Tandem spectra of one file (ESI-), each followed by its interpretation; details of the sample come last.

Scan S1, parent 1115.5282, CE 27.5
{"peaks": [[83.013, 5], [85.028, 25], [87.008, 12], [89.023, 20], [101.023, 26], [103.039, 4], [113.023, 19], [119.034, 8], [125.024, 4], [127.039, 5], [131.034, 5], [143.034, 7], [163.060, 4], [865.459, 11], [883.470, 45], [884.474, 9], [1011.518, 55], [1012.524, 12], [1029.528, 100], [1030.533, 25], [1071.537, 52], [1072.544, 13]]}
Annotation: Best ion formula, uncertain: C54H83O24-. Confidence 0.85.
Fragment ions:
  1071.537: C53H83O22-
  1029.528: C51H81O21-
  1012.524: C51H80O20-•
  1011.518: C51H79O20-
  883.470: C45H71O17-
  865.459: C45H69O16-
  143.034: C6H7O4-
  127.039: C6H7O3-
  125.024: C6H5O3-

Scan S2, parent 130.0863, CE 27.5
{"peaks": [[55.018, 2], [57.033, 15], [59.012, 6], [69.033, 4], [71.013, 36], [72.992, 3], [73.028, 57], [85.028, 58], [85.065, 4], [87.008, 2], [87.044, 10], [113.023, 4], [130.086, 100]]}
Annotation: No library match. Formula: undetermined. Mass differences fit C2H7N to 85.028, C3H9N to 71.013.

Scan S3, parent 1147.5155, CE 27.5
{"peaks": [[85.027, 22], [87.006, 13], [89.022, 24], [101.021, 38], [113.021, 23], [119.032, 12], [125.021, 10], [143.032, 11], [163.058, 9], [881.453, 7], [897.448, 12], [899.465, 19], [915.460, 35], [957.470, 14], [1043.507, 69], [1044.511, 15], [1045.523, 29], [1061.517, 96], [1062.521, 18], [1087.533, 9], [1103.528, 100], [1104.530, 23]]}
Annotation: Likely formula C54H84O26 ([M-H]-, ion C54H83O26-). Class: Steroids and steroid derivatives. Confidence 0.76.
Fragment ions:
  1103.528: C53H83O24-
  1061.517: C51H81O23-
  1045.523: C51H81O22-
  1043.507: C51H79O22-
  957.470: C47H73O20-
  915.460: C45H71O19-
  899.465: C45H71O18-
  897.448: C45H69O18-
  881.453: C45H69O17-

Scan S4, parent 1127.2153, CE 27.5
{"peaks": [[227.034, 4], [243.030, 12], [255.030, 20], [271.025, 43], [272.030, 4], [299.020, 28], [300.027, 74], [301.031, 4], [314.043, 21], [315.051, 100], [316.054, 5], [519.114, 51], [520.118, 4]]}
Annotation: Best ion formula, uncertain: C50H47O30-. Confidence 0.51.
Fragment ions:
  519.114: C24H23O13-
  315.051: C16H11O7-
  314.043: C16H10O7-•
  300.027: C15H8O7-•
  243.030: C13H7O5-

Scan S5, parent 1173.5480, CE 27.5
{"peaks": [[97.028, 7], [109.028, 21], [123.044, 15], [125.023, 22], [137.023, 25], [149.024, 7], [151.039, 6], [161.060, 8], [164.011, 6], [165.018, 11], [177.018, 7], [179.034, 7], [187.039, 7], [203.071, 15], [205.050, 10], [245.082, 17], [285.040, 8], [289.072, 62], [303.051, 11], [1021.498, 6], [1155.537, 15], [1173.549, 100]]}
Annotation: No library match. Formula: undetermined. Mass differences fit H2O to 1155.537.

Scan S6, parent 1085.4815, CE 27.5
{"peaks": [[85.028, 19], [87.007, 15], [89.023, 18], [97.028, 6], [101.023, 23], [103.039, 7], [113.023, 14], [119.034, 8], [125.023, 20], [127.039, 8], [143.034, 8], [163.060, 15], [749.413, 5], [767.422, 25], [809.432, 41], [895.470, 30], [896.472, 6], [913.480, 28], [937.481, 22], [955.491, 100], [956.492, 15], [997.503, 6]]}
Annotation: Best ion formula, uncertain: C54H69N8O16-. Confidence 0.59.
Fragment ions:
  997.503: C52H69N8O12-
  955.491: C50H67N8O11-
  163.060: C6H11O5-
  143.034: C6H7O4-
  127.039: C6H7O3-
  119.034: C4H7O4-

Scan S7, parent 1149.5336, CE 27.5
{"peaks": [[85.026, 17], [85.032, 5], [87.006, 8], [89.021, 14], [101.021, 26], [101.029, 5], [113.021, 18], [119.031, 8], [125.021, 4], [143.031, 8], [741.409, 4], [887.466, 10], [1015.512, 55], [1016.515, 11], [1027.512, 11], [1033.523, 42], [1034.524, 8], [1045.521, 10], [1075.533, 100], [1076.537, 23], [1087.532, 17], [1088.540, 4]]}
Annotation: Best ion formula, uncertain: C54H85O26-. Confidence 0.85.
Fragment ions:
  1087.532: C53H83O23-
  1075.533: C52H83O23-
  1045.521: C51H81O22-
  1033.523: C50H81O22-
  1027.512: C51H79O21-
  1015.512: C50H79O21-
  887.466: C44H71O18-
  741.409: C38H61O14-
Chance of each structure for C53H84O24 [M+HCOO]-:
  Camellioside a, CC1(C)CCC2(O)C(=O)CC3(C)C(=CCC4C5(C)CCC(OC6OC(C(=O)O)C(O)C(OC7OC(CO)C(O)C(O)C7OC7OC(CO)C(O)C(O)C7O)C6OC6OC(CO)C(O)C(O)C6O)C(C)(C)C5CCC43C)C2C1 0.07
  Camellidin II, CC1(C)CCC2C(=O)CC3(C)C(=CCC4C5(C)CCC(OC6OC(C(=O)O)C(O)C(OC7OC(CO)C(O)C(O)C7OC7OC(CO)C(O)C(O)C7O)C6OC6OC(CO)C(O)C(O)C6O)C(C)(C)C5CCC43C)C2(O)C1 0.06
  other 0.87

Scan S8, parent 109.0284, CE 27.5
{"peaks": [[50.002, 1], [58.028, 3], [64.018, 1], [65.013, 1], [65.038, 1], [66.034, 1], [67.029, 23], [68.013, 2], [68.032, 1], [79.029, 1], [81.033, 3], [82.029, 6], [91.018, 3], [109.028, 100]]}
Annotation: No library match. Formula: undetermined. Mass differences fit H2O to 91.018, CO to 81.033.

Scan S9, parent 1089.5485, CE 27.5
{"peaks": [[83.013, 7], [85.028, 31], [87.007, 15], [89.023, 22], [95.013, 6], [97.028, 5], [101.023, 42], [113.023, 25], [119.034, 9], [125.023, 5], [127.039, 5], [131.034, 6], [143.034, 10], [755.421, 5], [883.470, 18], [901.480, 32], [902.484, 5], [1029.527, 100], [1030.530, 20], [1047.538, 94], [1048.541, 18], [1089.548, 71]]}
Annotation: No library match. Formula: undetermined. Mass differences fit C2H2O to 1047.538, C2H4O2 to 1029.527.

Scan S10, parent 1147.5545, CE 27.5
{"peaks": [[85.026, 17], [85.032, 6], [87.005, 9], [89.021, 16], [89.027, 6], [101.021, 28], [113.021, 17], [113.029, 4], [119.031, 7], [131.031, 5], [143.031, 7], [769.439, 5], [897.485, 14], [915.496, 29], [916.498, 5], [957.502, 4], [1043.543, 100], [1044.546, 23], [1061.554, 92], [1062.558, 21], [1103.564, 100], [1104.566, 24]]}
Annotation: Best ion formula, uncertain: C55H87O25-. Confidence 0.76.
Fragment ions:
  1103.564: C54H87O23-
  1061.554: C52H85O22-
  1043.543: C52H83O21-
  957.502: C48H77O19-
  915.496: C46H75O18-
  897.485: C46H73O17-
  769.439: C40H65O14-

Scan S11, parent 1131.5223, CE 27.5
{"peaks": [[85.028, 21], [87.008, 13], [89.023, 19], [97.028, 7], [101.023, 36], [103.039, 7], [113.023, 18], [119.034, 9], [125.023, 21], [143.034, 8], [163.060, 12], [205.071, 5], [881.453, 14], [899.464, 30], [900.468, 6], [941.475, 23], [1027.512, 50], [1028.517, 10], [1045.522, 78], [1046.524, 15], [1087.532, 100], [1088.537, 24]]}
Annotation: Likely formula C54H84O25 ([M-H]-, ion C54H83O25-). Class: Steroids and steroid derivatives. Confidence 0.85.
Fragment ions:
  1087.532: C53H83O23-
  1045.522: C51H81O22-
  1027.512: C51H79O21-
  941.475: C47H73O19-
  899.464: C45H71O18-
  881.453: C45H69O17-
  205.071: C8H13O6-
  163.060: C6H11O5-
  143.034: C6H7O4-
  125.023: C6H5O3-
  119.034: C4H7O4-

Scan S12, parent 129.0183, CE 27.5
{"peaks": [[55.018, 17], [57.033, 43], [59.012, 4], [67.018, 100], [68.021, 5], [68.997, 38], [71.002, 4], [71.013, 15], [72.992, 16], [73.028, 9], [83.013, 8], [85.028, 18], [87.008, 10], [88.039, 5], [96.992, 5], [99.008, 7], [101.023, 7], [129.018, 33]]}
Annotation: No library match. Formula: undetermined. Mass differences fit C2H2O to 87.008, CO2 to 85.028, C2H4O2 to 68.997, C2H2O3 to 55.018.

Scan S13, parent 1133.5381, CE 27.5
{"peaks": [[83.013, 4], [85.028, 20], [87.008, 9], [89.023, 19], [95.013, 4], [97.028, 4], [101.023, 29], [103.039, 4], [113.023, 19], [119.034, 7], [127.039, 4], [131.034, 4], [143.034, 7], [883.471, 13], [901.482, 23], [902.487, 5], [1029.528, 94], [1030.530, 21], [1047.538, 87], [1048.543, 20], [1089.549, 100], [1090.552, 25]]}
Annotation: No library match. Formula: undetermined. Mass differences fit CO2 to 1089.549, C3H2O3 to 1047.538.

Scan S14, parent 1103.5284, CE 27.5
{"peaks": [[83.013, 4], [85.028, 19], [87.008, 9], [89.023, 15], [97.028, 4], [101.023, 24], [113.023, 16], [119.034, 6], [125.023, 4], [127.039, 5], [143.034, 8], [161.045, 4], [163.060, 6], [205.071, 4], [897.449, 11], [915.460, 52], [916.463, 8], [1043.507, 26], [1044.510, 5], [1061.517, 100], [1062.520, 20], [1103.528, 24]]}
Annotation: Best ion formula, uncertain: C53H83O24-. Class: Steroids and steroid derivatives. Confidence 0.82.
Fragment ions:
  1103.528: C53H83O24- (precursor)
  1061.517: C51H81O23-
  1043.507: C51H79O22-
  915.460: C45H71O19-
  897.449: C45H69O18-
  163.060: C6H11O5-
  143.034: C6H7O4-

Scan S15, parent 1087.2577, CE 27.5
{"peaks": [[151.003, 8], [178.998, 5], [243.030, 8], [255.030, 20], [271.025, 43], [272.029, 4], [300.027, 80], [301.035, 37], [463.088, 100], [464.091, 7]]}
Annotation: Best ion formula, uncertain: C49H51O28-. Confidence 0.77.
Fragment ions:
  463.088: C21H19O12-
  301.035: C15H9O7-
  300.027: C15H8O7-•
  243.030: C13H7O5-

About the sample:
Organism listed for the study: Dioscorea bulbifera
Acquired on: Q Exactive
Dataset: Reference metabolome of Dioscorea bulbifera, several tissues, redundant spectra removed
